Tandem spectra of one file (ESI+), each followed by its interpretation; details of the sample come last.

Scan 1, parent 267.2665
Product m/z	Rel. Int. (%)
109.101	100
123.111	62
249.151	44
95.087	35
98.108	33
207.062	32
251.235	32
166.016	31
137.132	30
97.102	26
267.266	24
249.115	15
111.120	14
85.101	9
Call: Ion formula probably C18H35O+. tR 8.1 min.
Annotated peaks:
85.101 = C6H13+
95.087 = C7H11+
97.102 = C7H13+
109.101 = C8H13+
137.132 = C10H17+
251.235 = C17H31O+ loss of CH4

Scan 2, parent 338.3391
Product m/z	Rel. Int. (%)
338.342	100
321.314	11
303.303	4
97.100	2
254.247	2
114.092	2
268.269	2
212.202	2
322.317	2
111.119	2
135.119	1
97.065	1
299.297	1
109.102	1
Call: A weak lead: FA 22:1 amide, C22H43NO, [M+H]+. tR 8.3 min.
Annotated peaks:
97.065 = C6H9O+
97.100 = C7H13+
109.102 = C8H13+
114.092 = C6H12NO+
212.202 = C13H26NO+
254.247 = C16H32NO+ loss of C6H12
303.303 = C22H39+ loss of H2O + NH3
321.314 = C22H41O+ loss of NH3
338.342 = C22H44NO+ precursor

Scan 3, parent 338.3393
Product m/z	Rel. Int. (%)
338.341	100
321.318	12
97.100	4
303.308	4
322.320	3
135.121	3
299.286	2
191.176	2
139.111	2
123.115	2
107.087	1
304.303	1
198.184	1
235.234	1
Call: Likely the lipid FA 22:1 amide (C22H43NO, [M+H]+). tR 8.3 min.
Annotated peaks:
97.100 = C7H13+
107.087 = C8H11+
139.111 = C9H15O+
198.184 = C12H24NO+
303.308 = C22H39+ loss of H2O + NH3
304.303 = C21H38N+ loss of CH6O
321.318 = C22H41O+ loss of NH3
338.341 = C22H44NO+ precursor

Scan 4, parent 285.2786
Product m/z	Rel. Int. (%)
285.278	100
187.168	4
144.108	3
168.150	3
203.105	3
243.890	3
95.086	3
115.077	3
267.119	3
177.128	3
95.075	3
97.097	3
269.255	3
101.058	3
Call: Composition C18H37O2+; not identified further. A better scan would help confirm this. tR 8.0 min.

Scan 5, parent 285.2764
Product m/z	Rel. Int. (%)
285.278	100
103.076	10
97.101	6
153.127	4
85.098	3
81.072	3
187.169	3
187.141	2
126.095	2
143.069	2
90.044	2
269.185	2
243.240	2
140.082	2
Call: C18H37O2+; most likely C18H36O2 as [M+H]+. No structure assigned. tR 8.1 min.

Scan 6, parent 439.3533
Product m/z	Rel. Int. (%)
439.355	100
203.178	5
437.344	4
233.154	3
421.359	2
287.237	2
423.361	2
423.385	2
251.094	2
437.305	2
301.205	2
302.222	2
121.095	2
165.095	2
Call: Ion formula probably C30H47O2+. tR 8.1 min.

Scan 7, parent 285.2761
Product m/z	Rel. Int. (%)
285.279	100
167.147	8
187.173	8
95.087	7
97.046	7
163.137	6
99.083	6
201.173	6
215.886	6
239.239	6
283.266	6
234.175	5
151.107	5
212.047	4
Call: Ion formula probably C18H37O2+. A better scan would help confirm this. tR 8.1 min.

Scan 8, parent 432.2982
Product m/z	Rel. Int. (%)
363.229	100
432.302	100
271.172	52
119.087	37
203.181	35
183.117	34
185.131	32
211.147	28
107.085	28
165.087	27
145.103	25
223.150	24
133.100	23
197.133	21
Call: Unassigned. tR 8.3 min.

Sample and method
Organism: Staphylococcus aureus
MS platform: maXis
Preparation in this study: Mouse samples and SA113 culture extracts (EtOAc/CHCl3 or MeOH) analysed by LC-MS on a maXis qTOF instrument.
This injection: extract: methanol; strain: SA113
Data set: Staphylococcus aureus SA113 - Mice atopic dermatitis experiments
